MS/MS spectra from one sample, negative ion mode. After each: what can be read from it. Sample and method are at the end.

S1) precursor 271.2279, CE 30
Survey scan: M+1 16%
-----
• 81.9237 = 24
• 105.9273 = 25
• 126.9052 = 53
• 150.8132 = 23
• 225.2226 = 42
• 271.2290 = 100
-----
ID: Best ion formula, uncertain: C16H31O3-. RT 4.2 min.

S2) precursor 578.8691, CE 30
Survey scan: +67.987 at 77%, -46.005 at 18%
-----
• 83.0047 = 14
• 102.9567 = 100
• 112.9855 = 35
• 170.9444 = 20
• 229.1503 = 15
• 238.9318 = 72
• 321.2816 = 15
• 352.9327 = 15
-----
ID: Reads as inorganic or metal-containing ion. Estimated probability 0.80. RT 4.2 min.

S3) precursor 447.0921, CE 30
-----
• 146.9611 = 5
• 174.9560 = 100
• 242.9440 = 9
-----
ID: Reads as inorganic or metal-containing ion. Estimated probability 0.80. The spectrum may be mixed. RT 4.2 min.

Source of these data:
Species: Helicoverpa armigera
Acquired on: Thermo Fusion Tribrid Orbitrap
Study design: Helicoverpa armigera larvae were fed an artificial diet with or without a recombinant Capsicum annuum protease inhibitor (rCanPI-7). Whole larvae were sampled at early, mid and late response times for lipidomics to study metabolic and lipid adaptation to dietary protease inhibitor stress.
This injection: material: whole larvae; medium: artificial diet; method: negative mode; time: mid response (12-24 h); treatment: artificial diet (control)
Data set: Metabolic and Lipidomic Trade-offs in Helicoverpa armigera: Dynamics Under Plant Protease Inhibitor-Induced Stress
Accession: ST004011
